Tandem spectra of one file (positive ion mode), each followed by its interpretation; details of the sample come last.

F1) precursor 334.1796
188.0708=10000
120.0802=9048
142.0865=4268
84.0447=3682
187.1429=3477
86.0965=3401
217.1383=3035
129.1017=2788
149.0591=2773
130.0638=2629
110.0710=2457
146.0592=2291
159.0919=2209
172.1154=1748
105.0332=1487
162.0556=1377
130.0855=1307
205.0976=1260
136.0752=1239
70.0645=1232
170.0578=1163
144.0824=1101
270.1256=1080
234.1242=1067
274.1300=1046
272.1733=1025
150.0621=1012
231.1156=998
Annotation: Formula candidates: C22H24NO2+ (59% of fragment height). Fragments with one fitting formula: 142.0865 C7H12NO2+, 86.0965 C5H12N+, 84.0447 C4H6NO+. Often a marker: 86.0965 (leucine or isoleucine immonium), 84.0447 (glutamate or glutamine fragment); isomers are possible. Retention 1.7 min.

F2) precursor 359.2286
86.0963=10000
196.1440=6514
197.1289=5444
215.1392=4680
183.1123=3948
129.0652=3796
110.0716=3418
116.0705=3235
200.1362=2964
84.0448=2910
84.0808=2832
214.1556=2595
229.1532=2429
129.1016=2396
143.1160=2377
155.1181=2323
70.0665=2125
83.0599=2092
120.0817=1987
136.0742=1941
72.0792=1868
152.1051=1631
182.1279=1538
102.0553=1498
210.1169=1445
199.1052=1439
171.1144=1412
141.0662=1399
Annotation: Main product ions: 196.1440 C10H18N3O+, 86.0963 C5H12N+. Tentatively Gln-Val-Leu, CC(C)CC(NC(=O)C(NC(=O)C(N)CCC(N)=O)C(C)C)C(=O)O or a related isomer (C16H30N4O5, [M+H]+). Estimated probability 0.51. Retention 1.7 min.

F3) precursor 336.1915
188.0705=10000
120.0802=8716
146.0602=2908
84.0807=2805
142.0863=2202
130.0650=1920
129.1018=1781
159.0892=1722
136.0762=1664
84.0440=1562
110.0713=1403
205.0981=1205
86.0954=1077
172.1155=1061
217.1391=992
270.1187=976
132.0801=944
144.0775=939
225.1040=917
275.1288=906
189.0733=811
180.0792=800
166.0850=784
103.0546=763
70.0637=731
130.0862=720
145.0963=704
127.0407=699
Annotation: Likely formula C17H25N3O4 ([M+H]+, ion C17H26N3O4+). This scan alone may not settle the call. Estimated probability 0.85. Retention 1.8 min.
Candidates for C17H25N3O4 [M+H]+, with the chance of each: Phe-Ala-Val, CC(NC(=O)C(N)Cc1ccccc1)C(=O)NC(C(=O)O)C(C)C 7%; CC(=O)NC(Cc1ccccc1)C(=O)NC(CCCCN)C(=O)O 3%; not listed 90%

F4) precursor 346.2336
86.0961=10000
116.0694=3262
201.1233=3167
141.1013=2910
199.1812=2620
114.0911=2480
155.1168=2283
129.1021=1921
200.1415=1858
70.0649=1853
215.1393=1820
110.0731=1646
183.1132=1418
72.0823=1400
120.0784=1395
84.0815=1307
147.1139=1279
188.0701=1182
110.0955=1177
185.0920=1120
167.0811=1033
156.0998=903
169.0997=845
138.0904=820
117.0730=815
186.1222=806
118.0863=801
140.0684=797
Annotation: Main product ions: 201.1233 C9H17N2O3+, 141.1013 C7H13N2O+, 116.0694 C5H10NO2+, 86.0961 C5H12N+. Likely formula C16H31N3O5 ([M+H]+, ion C16H32N3O5+). Estimated probability 0.73. Retention 1.8 min.

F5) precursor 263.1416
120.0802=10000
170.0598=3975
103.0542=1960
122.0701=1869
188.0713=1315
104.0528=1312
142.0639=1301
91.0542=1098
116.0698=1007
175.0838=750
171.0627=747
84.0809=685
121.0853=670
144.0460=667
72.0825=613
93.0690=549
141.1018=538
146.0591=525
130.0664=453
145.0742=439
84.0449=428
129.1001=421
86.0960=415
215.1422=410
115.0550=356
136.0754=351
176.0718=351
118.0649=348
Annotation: Fragments with one fitting formula: 116.0698 C5H10NO2+, 103.0542 C8H7+, 91.0542 C7H7+. Retention 2.0 min.

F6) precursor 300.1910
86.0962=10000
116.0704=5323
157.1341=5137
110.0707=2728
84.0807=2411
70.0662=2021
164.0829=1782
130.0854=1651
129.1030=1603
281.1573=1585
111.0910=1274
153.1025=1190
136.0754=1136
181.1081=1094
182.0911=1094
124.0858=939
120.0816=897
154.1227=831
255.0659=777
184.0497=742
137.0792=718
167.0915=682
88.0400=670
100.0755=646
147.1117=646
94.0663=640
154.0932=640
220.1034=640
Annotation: Best ion formula, uncertain: C14H26N3O4+. This scan alone may not settle the call. Estimated probability 0.75. Retention 2.0 min.
Candidates for C14H25N3O4 [M+H]+, with the chance of each: Leu-Ala-Pro, CC(C)CC(N)C(=O)NC(C)C(=O)N1CCCC1C(=O)O 14%; Ala-Ile-Pro, CCC(C)C(NC(=O)C(C)N)C(=O)N1CCCC1C(=O)O 9%; Ile-Ala-Pro, CCC(C)C(N)C(=O)NC(C)C(=O)N1CCCC1C(=O)O 7%; Ala-Leu-Pro, CC(C)CC(NC(=O)C(C)N)C(=O)N1CCCC1C(=O)O 6%; not listed 64%

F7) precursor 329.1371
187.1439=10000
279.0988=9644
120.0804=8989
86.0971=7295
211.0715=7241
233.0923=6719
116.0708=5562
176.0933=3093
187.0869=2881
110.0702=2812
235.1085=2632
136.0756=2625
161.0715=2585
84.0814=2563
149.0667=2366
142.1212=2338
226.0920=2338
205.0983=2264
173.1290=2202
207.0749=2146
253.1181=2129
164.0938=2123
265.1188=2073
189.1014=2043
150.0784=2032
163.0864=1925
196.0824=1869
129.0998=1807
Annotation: Probably not a sample metabolite as such: calcium adduct ion, CaC10H27NO8+. Estimated probability 0.52. Retention 2.0 min.

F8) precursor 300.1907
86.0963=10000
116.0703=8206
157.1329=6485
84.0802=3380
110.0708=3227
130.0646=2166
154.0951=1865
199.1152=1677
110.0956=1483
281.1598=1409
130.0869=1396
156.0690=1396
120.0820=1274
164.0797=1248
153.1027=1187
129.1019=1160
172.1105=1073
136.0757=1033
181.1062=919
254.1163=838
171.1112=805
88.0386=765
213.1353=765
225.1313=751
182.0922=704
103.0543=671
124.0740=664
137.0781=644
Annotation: Best ion formula, uncertain: C14H26N3O4+. This scan alone may not settle the call. Estimated probability 0.72. Retention 2.0 min.
Candidates for C14H25N3O4 [M+H]+, with the chance of each: Leu-Ala-Pro, CC(C)CC(N)C(=O)NC(C)C(=O)N1CCCC1C(=O)O 14%; Ala-Ile-Pro, CCC(C)C(NC(=O)C(C)N)C(=O)N1CCCC1C(=O)O 9%; Ile-Ala-Pro, CCC(C)C(N)C(=O)NC(C)C(=O)N1CCCC1C(=O)O 7%; Ala-Leu-Pro, CC(C)CC(NC(=O)C(C)N)C(=O)N1CCCC1C(=O)O 6%; not listed 64%

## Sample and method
Organism: Homo sapiens
Mass spectrometer: maXis
Preparation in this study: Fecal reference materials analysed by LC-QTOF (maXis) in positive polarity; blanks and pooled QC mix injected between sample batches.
Run details: method: positive polarity, maXis Q-TOF; material: homogenized human fecal material
Data set: NIST Human Fecal Material Standards Positive Polarity Q-TOF
